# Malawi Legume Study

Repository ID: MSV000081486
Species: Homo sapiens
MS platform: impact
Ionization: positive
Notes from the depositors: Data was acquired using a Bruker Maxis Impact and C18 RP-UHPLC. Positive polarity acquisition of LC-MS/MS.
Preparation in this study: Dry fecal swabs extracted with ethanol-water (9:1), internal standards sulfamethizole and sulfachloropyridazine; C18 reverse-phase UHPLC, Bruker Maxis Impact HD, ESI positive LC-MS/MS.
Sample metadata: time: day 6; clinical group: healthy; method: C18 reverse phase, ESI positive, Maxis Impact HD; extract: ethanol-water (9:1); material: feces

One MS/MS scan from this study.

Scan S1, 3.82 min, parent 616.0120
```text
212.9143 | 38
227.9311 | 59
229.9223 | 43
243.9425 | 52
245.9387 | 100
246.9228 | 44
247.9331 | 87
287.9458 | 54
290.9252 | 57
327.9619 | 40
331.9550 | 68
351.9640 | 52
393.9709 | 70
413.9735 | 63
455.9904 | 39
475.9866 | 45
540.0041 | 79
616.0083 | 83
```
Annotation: Reads as inorganic or metal-containing ion.
